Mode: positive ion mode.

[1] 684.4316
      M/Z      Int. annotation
  83.0491      33.9  C5H7O+
  99.0805       7.0 C6H11O+
 107.0855      15.4  C8H11+
 113.0956       6.4 C7H13O+
 119.0857       5.9  C9H11+
 121.1009      14.8  C9H13+
 135.0801       6.1 C9H11O+
 135.1166       7.3 C10H15+
 137.0959       5.7 C9H13O+
 151.1116       6.0 C10H15O+
 159.1167      13.6 C12H15+
 161.0960       7.1 C11H13O+
 161.1322      13.2 C12H17+
 163.1113       6.7 C11H15O+
 173.1326      30.7 C13H17+
 175.1476       5.9 C13H19+
 179.1428      36.3 C12H19O+
 189.1632       7.0 C14H21+
 199.1475       6.1 C15H19+
 201.1268       7.4 C14H17O+
 201.1634       6.6 C15H21+
 219.1381      28.9 C14H19O2+
 237.1462      34.5
 311.2362       6.2 C22H31O+
 335.2360      19.3 C24H31O+
 353.2471      68.5 C24H33O2+
 371.2579      63.6 C24H35O3+
 389.2681     100.0 C24H37O4+
Annotation: C36H62NO11+; most likely C36H58O11 as [M+NH4]+. No structure assigned. Retention time: 164 s.

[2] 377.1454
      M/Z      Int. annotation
 137.0599       1.8
 151.0392       4.6 C8H7O3+
 175.0864       1.6
 179.0701       1.4
 183.0919       1.9
 186.1023      11.2 C11H12N3+
 214.0967      11.1 C12H12N3O+
 217.0972       1.4
 229.0969      16.2 C13H13N2O2+
 239.0808       8.9 C14H11N2O2+
 243.0878       1.1
 244.0952      20.0
 245.1028       1.6
 257.1031     100.0 C13H13N4O2+
 260.0786       4.1
 282.0875      12.2 C15H12N3O3+
 299.0913       3.1
 300.0980       7.8 C15H14N3O4+
 317.1133       6.5 C16H17N2O5+
 359.1455       1.1
 360.1187      32.3 C17H18N3O6+
 377.1449       7.0 C17H21N4O6+ (precursor)
Annotation: [M+H]+ of C17H20N4O6, probably Riboflavin, Cc1cc2nc3c(=O)[nH]c(=O)nc-3n(CC(O)C(O)C(O)CO)c2cc1C. Class: Pteridines and derivatives. Retention time: 152 s.
Ranked candidates for C17H20N4O6 [M+H]+: Riboflavin, Cc1cc2nc3c(=O)[nH]c(=O)nc-3n(CC(O)C(O)C(O)CO)c2cc1C 82%; none of these 18%

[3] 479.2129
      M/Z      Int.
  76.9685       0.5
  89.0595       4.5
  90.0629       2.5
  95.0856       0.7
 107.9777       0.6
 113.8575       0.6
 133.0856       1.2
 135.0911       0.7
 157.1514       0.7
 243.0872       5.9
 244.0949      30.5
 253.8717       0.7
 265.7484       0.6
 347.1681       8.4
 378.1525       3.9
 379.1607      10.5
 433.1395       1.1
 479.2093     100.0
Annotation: By mass alone: 89.0595 C4H9O2+. Formula candidates: C22H31N4O8+, score 0.08. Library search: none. Retention time: 131 s.

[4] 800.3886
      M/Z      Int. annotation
  97.0646       5.5  C6H9O+
 111.0804      50.9 C7H11O+
 113.0964       5.6 C7H13O+
 115.9886       4.2
 135.0810       5.2 C9H11O+
 139.0755      10.2 C8H11O2+
 159.1178       4.3
 165.0906       8.3 C10H13O2+
 183.1171       6.8 C14H15+
 187.1122       5.3 C13H15O+
 189.1275       5.5 C13H17O+
 206.9941       5.3
 239.1432       4.7 C17H19O+
 295.2047       6.0 C21H27O+
 315.1959       5.8 C20H27O3+
 323.2007       5.7 C22H27O2+
 341.2090       6.7 C22H29O3+
 346.2971       4.4
 350.2568       4.7
 351.1980       5.5 C20H31O3S+
 358.0676       4.7
 369.2067      23.2 C23H29O4+
 387.2178      21.6
 481.2947      34.4 C30H41O5+
 499.3044     100.0 C30H43O6+
 638.3351      19.6 C33H52NO9S+
Annotation: C39H62NO14S+; most likely C39H61NO14S as [M+H]+. No structure assigned. Retention time: 163 s.
Ranked candidates for C39H61NO14S [M+H]+: CC1(C)C(=O)C(OC2OC(CO)C(O)C(O)C2O)CC2C1=CCC1C2(C)C(=O)CC2(C)C(C(C)(O)C(=O)CC(SCC(N)C(=O)O)C(C)(C)O)C(O)CC12C (in silico) 14%; none of these 86%

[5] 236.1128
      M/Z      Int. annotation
  87.0441       3.6
 116.1146       1.5
 117.0546       2.3
 143.9500       2.1
 144.1750       1.7
 150.1280      12.4
 159.0650     100.0 C7H11O4+
Annotation: Tentatively triacetin, CC(=O)OCC(COC(C)=O)OC(C)=O (C9H14O6, [M+NH4]+). Retention time: 146 s.
Ranked candidates for C9H14O6 [M+NH4]+: triacetin, CC(=O)OCC(COC(C)=O)OC(C)=O 56%; none of these 44%

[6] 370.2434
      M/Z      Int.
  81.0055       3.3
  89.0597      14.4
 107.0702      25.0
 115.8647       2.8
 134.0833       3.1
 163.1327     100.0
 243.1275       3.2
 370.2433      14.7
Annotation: Formula candidates: C16H36NO8+, score 0.63. Top candidate: [M+NH4]+ of C16H32O8. If C16H36NO8+: main product ions: 163.1327 C8H19O3+, 107.0702 C4H11O3+, 89.0597 C4H9O2+. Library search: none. Retention time: 132 s.

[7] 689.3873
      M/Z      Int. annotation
 141.8689       2.9
 150.1105       2.8
 156.1935       3.6
 209.0934       2.5 C13H14NaO+
 337.1618      16.3 C16H26NaO6+
 375.2154      24.3
 689.3849     100.0 C36H58NaO11+ (precursor)
Annotation: C36H58NaO11+; most likely C36H58O11 as [M+Na]+. No structure assigned. Retention time: 157 s.

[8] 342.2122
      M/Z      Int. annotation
  83.0854       4.0
  85.0284       9.0 C4H5O2+
  86.0963       1.7
  89.0596      35.4 C4H9O2+
  91.0387       1.1
  97.0281       1.7
 101.0960      14.2 C6H13O+
 107.0701      45.4 C4H11O3+
 116.0705       1.6
 127.0389       2.2
 145.0492       2.4
 163.1327     100.0 C8H19O3+
Annotation: Likely CCCCOCCOCCOC1OC(CO)C(O)C(O)C1O or a close isomer (C14H28O8, [M+NH4]+). Retention time: 133 s.
Ranked candidates for C14H28O8 [M+NH4]+: CCCCOCCOCCOC1OC(CO)C(O)C(O)C1O 74%; none of these 26%

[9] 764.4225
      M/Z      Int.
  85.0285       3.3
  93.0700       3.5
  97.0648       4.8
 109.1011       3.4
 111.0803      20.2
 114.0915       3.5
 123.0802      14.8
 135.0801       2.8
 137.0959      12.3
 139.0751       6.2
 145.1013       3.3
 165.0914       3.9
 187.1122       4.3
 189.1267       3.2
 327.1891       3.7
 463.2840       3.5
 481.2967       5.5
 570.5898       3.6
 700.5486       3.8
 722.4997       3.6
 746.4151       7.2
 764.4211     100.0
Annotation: By mass alone: 165.0914 C10H13O2+, 145.1013 C11H13+, 137.0959 C9H13O+, 114.0915 C6H12NO+, 111.0803 C7H11O+, 109.1011 C8H13+, 97.0648 C6H9O+, 93.0700 C7H9+, 85.0285 C4H5O2+. No formula scored well. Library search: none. Retention time: 167 s.

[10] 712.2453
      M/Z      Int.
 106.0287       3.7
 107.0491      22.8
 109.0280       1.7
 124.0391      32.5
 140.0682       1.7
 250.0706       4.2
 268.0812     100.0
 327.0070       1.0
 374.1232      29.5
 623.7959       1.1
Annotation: Formula candidates: C32H42NO17+, score 0.67. Top candidate: [M+NH4]+ of C32H38O17. If C32H42NO17+: assigned ions: 374.1232 C19H20NO7+, 268.0812 C12H14NO6+, 250.0706 C12H12NO5+, 107.0491 C7H7O+. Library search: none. Retention time: 156 s.

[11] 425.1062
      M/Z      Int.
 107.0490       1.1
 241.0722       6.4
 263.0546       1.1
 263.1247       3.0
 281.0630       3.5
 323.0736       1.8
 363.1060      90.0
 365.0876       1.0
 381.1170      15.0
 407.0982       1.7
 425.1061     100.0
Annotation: Mass differences fit CO2 to 381.1170. Formula candidates: C13H22N4O10P+, score 0.36. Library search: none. Retention time: 151 s.

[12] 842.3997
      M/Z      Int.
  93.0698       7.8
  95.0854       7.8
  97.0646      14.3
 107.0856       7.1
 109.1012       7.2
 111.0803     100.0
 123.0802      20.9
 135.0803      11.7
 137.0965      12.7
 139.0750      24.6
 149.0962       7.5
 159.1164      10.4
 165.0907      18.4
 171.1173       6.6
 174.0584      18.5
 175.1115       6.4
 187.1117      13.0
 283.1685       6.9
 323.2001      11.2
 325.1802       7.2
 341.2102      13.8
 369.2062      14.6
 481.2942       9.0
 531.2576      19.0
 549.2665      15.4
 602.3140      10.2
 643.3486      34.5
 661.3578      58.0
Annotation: By mass alone: 171.1173 C13H15+, 159.1164 C12H15+, 149.0962 C10H13O+, 137.0965 C9H13O+, 135.0803 C9H11O+, 123.0802 C8H11O+, 111.0803 C7H11O+, 109.1012 C8H13+, 107.0856 C8H11+, 97.0646 C6H9O+, 95.0854 C7H11+, 93.0698 C7H9+. No formula scored well. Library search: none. Retention time: 159 s.

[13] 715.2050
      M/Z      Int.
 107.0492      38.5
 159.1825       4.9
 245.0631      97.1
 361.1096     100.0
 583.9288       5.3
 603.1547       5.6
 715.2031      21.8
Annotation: By mass alone: 107.0492 C7H7O+. Formula candidates: C29H40NaO19+, score 0.43. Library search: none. Retention time: 142 s.

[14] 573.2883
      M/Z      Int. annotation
 235.7608       2.5
 279.8884       2.9
 332.2130       2.6
 333.0788      78.5 C11H18NaO10+
 335.0936      28.4 C11H20NaO10+
 391.8844       2.7
 416.0355       2.7
 461.7645       2.7
 573.2881     100.0 C26H46NaO12+ (precursor)
Annotation: C26H46NaO12+; most likely C26H46O12 as [M+Na]+. No structure assigned. Retention time: 164 s.

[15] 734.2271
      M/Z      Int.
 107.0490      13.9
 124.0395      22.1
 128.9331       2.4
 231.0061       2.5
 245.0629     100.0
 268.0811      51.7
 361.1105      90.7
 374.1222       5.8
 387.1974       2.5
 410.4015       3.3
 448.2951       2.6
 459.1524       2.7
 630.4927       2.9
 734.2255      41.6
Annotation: Formula candidates: C32H41NNaO17+, score 0.56. Top candidate: [M+Na]+ of C32H41NO17. If C32H41NNaO17+: fragment formulas: 361.1105 C13H22NaO10+, 268.0811 C12H14NO6+, 245.0629 C8H14NaO7+, 124.0395 C6H6NO2+, 107.0490 C7H7O+. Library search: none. Retention time: 156 s.

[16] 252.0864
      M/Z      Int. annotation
  87.0078       1.3
 103.0541       1.7
 118.0650       5.5  C8H8N+
 120.0806     100.0 C8H10N+ phenylalanine immonium
 146.0598      12.1 C9H8NO+
 166.0859       3.5
 188.0702      39.5 C11H10NO2+
 192.0653       1.4
 206.0809      89.9 C11H12NO3+
 234.0760       1.1
Annotation: [M+H]+ of C12H13NO5, probably n-carboxyacetyl-d-phenylalanine, O=C(O)CC(=O)NC(Cc1ccccc1)C(=O)O. Retention time: 133 s.
Ranked candidates for C12H13NO5 [M+H]+: n-carboxyacetyl-d-phenylalanine, O=C(O)CC(=O)NC(Cc1ccccc1)C(=O)O 75%; none of these 25%

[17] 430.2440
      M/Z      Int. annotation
  81.0700       7.8   C6H9+
  84.0809       7.2 C5H10N+ tetrahydropyridinium (piperidine type)
  99.0440       6.4 C5H7O2+
 102.0912       8.3 C5H12NO+
 107.0490       1.8
 115.0389      10.0 C5H7O3+
 123.1167      24.5  C9H15+
 159.0651      25.4 C7H11O4+
 176.0915       4.1 C7H14NO4+
 216.1230     100.0 C10H18NO4+
 242.1387       3.6
 430.2433      29.9 C21H36NO8+ (precursor)
Annotation: [M+H]+ of C21H35NO8, probably COC(=O)CCC(=O)OCCN1C(C)(C)CC(OC(=O)CCC(=O)OC)CC1(C)C. Retention time: 157 s.
Ranked candidates for C21H35NO8 [M+H]+: COC(=O)CCC(=O)OCCN1C(C)(C)CC(OC(=O)CCC(=O)OC)CC1(C)C 78%; none of these 22%

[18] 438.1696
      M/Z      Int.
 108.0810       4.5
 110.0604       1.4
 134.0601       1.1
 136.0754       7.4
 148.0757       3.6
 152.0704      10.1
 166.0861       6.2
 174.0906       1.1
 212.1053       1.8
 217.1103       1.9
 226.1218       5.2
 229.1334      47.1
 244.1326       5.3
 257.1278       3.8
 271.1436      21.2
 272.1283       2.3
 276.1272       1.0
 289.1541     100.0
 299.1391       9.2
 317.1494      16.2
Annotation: By mass alone: 152.0704 C8H10NO2+. Formula candidates: C20H28N3O6S+, score 0.15. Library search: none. Retention time: 143 s.

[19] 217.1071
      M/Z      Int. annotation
  83.0491      14.4  C5H7O+
  83.0854       1.2
  85.0648       3.1
  87.0442       1.1
  89.0233       3.2
  89.0597      12.9 C4H9O2+
 101.0596      14.0 C5H9O2+
 111.0439      65.2 C6H7O2+
 111.0801       2.4
 113.0598       1.4
 127.0752       3.9
 129.0543      17.2 C6H9O3+
 155.0701     100.0 C8H11O3+
 173.0806      92.2 C8H13O4+
 199.0962      10.1 C10H15O4+
 217.1069      67.4 C10H17O5+ (precursor)
Annotation: Tentatively Lactone G (AA-DEG), O=C1CCCCC(=O)OCCOCCO1 (C10H16O5, [M+H]+). Retention time: 139 s.
Ranked candidates for C10H16O5 [M+H]+: Lactone G (AA-DEG), O=C1CCCCC(=O)OCCOCCO1 62%; none of these 38%

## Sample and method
Sample origin: Cucumis melo and Bacillus subtilis
MS platform: Q Exactive
Preparation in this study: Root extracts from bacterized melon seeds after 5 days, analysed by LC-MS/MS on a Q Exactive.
Sample: material: seed root; strain: FZB42; setting: root position: mitad; time: 5 days; genotype: fen knockout
Data set: Bacterized roots 3
Tags: bacterial interactions
